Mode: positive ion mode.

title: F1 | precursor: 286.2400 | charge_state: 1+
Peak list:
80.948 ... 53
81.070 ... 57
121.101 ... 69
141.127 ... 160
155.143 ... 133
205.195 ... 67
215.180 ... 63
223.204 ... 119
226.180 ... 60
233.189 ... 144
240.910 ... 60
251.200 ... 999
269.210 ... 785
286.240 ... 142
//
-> By mass alone: 81.070 C6H9+. Formula: undetermined. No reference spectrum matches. Elutes at 2.6 min. CE 25.

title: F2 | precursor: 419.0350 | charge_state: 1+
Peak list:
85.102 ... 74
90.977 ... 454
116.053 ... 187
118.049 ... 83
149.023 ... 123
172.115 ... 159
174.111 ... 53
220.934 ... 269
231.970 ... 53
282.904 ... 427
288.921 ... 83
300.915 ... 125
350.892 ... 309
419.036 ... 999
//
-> By mass alone: 85.102 C6H13+. Formula: undetermined. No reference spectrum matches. The spectrum may be mixed. Elutes at 2.6 min. CE 25.

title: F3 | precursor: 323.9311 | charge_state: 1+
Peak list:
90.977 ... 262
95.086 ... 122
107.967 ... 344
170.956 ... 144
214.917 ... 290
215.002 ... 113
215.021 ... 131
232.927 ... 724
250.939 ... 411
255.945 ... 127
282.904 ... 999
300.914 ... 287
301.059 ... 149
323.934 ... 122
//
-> Reads as inorganic or metal-containing ion. Estimated probability 0.80. Elutes at 2.6 min. CE 25.

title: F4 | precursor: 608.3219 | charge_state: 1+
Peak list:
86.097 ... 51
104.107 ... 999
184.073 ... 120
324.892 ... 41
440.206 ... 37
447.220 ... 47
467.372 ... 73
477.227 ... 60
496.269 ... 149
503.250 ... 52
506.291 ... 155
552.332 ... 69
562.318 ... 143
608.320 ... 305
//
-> Losses from the precursor: CH2O2 to 562.318. By mass alone: 104.107 C5H14NO+, 86.097 C5H12N+. Formula: undetermined. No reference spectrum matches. Elutes at 2.7 min. CE 25.

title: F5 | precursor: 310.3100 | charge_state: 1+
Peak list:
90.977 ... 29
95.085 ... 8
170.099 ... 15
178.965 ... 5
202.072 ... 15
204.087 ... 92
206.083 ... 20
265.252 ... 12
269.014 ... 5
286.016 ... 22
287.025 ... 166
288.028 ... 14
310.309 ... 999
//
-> Best ion formula, uncertain: C20H40NO+. This ion alone may not settle the call. The spectrum may be mixed. Elutes at 2.7 min. CE 25.

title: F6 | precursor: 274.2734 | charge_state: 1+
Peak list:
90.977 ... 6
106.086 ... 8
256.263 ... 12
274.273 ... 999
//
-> Composition C16H36NO2+; not identified further. Estimated probability 1.00. Elutes at 2.7 min. CE 25.
Peak formulas, by exact mass: 106.086: C4H12NO2+ loss of C12H24 | 256.263: C16H34NO+ loss of H2O | 274.273: C16H36NO2+ precursor
Ranked candidates: Palmitic acid, CCCCCCCCCCCCCCCC(=O)O as [M+NH4]+ 30% | Lauryldiethanolamine, CCCCCCCCCCCCN(CCO)CCO as [M+H]+ 6% | something else 64%

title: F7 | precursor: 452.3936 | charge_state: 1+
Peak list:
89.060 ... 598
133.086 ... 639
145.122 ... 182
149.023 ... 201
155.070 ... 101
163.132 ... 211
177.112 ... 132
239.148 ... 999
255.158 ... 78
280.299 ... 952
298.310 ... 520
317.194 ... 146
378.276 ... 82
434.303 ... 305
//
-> Best ion formula, uncertain: C24H54NO6+. Estimated probability 0.68. The spectrum may be mixed. Elutes at 2.7 min. CE 25.
Peak formulas, by exact mass: 145.122: C8H17O2+ | 155.070: C8H11O3+ | 163.132: C8H19O3+ | 239.148: C10H23O6+
Ranked candidates for C24H50O6 [M+NH4]+: CCCCCCCCCCCCCCOCCOCCOCCOCCOCCO 39% | CCCCCCCCCCCCC(C)OCCOCCOCCOCCOCCO (in silico) 4% | something else 57%

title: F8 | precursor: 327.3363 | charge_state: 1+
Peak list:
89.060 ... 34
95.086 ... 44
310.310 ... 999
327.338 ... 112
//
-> [M+H]+ of C20H42N2O; a weak lead is N-(2-aminoethyl)octadecanamide, CCCCCCCCCCCCCCCCCC(=O)NCCN or something close to it. Estimated probability 0.66. The spectrum may be mixed. Elutes at 2.7 min. CE 25.
Peak formulas, by exact mass: 95.086: C7H11+ | 310.310: C20H40NO+ loss of NH3 | 327.338: C20H43N2O+ precursor
Ranked candidates for C20H42N2O [M+H]+: N-(2-aminoethyl)octadecanamide, CCCCCCCCCCCCCCCCCC(=O)NCCN 66% | something else 34%

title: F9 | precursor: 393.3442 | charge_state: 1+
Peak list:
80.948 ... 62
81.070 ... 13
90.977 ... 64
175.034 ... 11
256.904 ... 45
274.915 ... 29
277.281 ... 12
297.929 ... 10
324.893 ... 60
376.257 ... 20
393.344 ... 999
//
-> Composition C22H46N2NaO2+; not identified further. This ion alone may not settle the call. Elutes at 2.7 min. CE 25.

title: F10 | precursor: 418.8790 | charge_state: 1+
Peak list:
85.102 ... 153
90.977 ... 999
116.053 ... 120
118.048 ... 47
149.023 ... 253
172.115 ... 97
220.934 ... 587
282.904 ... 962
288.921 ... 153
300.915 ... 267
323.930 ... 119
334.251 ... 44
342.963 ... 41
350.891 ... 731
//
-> Reads as inorganic or metal-containing ion. Estimated probability 0.80. Elutes at 2.7 min. CE 25.

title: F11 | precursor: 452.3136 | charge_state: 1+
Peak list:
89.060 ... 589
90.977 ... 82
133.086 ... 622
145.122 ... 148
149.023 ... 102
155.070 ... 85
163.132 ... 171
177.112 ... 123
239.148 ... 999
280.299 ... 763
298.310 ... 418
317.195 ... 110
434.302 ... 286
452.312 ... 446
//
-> Best ion formula, uncertain: C22H47NO6P+. Estimated probability 0.66. The spectrum may be mixed. Elutes at 2.7 min. CE 25.
Peak formulas, by exact mass: 145.122: C8H17O2+ | 149.023: C8H5O3+ | 155.070: C8H11O3+ | 163.132: C8H19O3+ | 280.299: C19H38N+ loss of C3H9O6P | 298.310: C19H40NO+ loss of C3H7O5P | 452.312: C22H47NO6P+ precursor

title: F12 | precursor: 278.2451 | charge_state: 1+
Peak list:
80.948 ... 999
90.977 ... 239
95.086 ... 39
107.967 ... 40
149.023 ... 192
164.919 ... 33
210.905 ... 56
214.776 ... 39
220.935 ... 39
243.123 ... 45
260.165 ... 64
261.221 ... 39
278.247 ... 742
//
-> Composition C16H33NNaO+; not identified further. This ion alone may not settle the call. Elutes at 2.7 min. CE 25.

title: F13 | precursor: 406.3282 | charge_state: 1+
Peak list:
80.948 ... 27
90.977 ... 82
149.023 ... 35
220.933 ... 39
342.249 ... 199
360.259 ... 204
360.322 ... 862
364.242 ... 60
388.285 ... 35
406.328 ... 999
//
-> Best ion formula, uncertain: C23H45NNaO3+. This ion alone may not settle the call. Elutes at 2.7 min. CE 25.

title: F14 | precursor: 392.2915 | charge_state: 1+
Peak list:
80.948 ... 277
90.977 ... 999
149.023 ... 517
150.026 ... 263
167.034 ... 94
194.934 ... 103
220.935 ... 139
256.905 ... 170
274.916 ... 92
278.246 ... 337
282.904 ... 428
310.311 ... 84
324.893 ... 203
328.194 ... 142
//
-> Composition C22H43KNO2+; not identified further. This ion alone may not settle the call. Much of the strong signal is not assigned to this ion. Elutes at 2.7 min. CE 25.

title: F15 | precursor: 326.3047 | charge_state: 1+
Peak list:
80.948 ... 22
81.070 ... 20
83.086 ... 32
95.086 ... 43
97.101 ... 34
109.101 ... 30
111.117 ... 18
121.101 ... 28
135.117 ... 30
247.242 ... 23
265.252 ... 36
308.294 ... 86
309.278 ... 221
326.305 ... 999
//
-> Composition C20H40NO2+; not identified further. Class: Organonitrogen compounds. Estimated probability 1.00. Elutes at 2.7 min. CE 25.
Peak formulas, by exact mass: 81.070: C6H9+ | 83.086: C6H11+ | 95.086: C7H11+ | 97.101: C7H13+ | 109.101: C8H13+ | 111.117: C8H15+ | 121.101: C9H13+ | 135.117: C10H15+ loss of C10H25NO2 | 247.242: C18H31+ loss of C2H9NO2 | 265.252: C18H33O+ loss of C2H7NO | 308.294: C20H38NO+ loss of H2O | 326.305: C20H40NO2+ precursor

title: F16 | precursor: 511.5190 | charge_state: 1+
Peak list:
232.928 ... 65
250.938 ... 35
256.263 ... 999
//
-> Best ion formula, uncertain: C32H67N2O2+. Estimated probability 0.80. Elutes at 2.8 min. CE 25.
Peak formulas, by exact mass: 256.263: C16H34NO+

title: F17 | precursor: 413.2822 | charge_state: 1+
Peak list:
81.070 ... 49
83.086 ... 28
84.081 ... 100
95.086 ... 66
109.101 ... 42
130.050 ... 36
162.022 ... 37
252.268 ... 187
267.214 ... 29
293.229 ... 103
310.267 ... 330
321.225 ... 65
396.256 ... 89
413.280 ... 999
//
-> Losses from the precursor: NH3 to 396.256. By mass alone: 130.050 C5H8NO3+, 109.101 C8H13+, 95.086 C7H11+, 84.081 C5H10N+, 83.086 C6H11+, 81.070 C6H9+. Formula: undetermined. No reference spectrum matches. Elutes at 2.8 min. CE 25.

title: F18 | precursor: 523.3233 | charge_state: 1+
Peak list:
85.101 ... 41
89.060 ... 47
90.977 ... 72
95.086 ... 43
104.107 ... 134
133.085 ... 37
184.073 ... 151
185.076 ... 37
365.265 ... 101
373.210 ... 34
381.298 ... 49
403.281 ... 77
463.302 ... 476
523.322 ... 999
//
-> By mass alone: 104.107 C5H14NO+, 95.086 C7H11+, 89.060 C4H9O2+, 85.101 C6H13+. Formula: undetermined. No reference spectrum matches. Elutes at 2.8 min. CE 25.

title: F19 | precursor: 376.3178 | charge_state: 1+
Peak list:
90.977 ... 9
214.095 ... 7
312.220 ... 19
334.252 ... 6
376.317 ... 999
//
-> Composition C22H43NNaO2+; not identified further. This ion alone may not settle the call. Elutes at 2.8 min. CE 25.

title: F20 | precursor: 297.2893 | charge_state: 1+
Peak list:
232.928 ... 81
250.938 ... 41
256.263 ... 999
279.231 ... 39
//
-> Best ion formula, uncertain: C18H37N2O+. Estimated probability 0.72. Elutes at 2.8 min. CE 25.
Peak formulas, by exact mass: 256.263: C16H34NO+ loss of C2H3N

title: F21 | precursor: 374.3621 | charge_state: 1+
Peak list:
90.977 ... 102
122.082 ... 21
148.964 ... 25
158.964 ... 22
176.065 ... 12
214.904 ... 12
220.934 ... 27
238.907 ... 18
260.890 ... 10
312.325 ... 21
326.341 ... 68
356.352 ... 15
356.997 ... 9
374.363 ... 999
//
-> Composition C22H48NO3+; not identified further. This scan alone may not settle the call. Elutes at 2.8 min. CE 25.

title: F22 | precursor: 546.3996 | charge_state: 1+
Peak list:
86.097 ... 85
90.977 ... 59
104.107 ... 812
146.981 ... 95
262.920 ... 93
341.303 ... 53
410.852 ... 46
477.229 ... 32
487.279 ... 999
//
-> By mass alone: 104.107 C5H14NO+, 86.097 C5H12N+. Formula: undetermined. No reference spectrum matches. The spectrum may be mixed. Elutes at 2.8 min. CE 25.

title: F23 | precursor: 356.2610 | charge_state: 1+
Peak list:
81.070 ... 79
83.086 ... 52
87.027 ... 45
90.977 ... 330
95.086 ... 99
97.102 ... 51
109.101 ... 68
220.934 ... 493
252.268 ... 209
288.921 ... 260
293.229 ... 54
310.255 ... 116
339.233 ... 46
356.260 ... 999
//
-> By mass alone: 109.101 C8H13+, 97.102 C7H13+, 95.086 C7H11+, 83.086 C6H11+, 81.070 C6H9+. Formula: undetermined. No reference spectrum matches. Elutes at 2.8 min. CE 25.

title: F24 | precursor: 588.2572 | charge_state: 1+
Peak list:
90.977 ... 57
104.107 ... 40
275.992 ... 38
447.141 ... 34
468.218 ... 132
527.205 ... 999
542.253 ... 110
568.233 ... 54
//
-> Losses from the precursor: CH2O2 to 542.253. Candidate ion formulas, none certain: C26H42N3O10S+ (score 0.09, explains 70%). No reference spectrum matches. Elutes at 2.8 min. CE 25.

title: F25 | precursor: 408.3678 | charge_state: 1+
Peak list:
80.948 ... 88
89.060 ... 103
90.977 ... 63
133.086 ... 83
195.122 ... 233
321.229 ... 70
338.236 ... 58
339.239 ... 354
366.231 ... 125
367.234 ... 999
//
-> Best ion formula, uncertain: C22H50NO5+. This scan alone may not settle the call. Much of the strong signal is not assigned to this ion. The spectrum may be mixed. Elutes at 2.9 min. CE 25.

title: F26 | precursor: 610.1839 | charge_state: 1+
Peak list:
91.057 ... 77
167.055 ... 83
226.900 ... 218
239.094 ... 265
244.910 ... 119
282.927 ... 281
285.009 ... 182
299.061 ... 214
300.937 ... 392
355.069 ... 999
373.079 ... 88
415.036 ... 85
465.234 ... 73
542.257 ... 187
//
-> Reads as siloxane background ion. This scan alone may not settle the call. Estimated probability 0.93. Elutes at 2.9 min. CE 25.

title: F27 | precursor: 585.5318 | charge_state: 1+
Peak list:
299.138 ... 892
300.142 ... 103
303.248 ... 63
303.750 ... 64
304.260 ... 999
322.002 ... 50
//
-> Best ion formula, uncertain: C36H70N2NaO2+. Elutes at 2.9 min. CE 25.

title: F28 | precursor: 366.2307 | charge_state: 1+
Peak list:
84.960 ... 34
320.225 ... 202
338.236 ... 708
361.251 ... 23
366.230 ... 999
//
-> Losses from the precursor: CH2O2 to 320.225. Candidate ion formulas, none certain: C17H36NO5S+ (score 0.09, explains 75%). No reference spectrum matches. Elutes at 2.9 min. CE 25.

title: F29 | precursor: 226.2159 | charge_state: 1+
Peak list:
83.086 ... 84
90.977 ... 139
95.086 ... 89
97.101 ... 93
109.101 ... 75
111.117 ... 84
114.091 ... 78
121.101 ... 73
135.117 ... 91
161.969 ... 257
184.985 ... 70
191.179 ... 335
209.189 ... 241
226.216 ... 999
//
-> Best ion formula, uncertain: C14H28NO+. Estimated probability 0.88. Elutes at 2.9 min. CE 25.
Peak formulas, by exact mass: 83.086: C6H11+ loss of C8H17NO | 95.086: C7H11+ loss of C7H17NO | 97.101: C7H13+ loss of C7H15NO | 109.101: C8H13+ loss of C6H15NO | 111.117: C8H15+ loss of C6H13NO | 114.091: C6H12NO+ loss of C8H16 | 121.101: C9H13+ loss of C5H15NO | 191.179: C14H23+ loss of H2O + NH3 | 209.189: C14H25O+ loss of NH3 | 226.216: C14H28NO+ precursor

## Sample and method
Source: Homo sapiens
MS platform: ABI Sciex 6600 TripleTOF
Study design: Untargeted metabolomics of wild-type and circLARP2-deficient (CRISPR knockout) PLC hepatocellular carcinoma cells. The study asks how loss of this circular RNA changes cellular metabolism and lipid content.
Material: Cultured cells
Strain: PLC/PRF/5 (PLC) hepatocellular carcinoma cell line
Genotype: wild type
This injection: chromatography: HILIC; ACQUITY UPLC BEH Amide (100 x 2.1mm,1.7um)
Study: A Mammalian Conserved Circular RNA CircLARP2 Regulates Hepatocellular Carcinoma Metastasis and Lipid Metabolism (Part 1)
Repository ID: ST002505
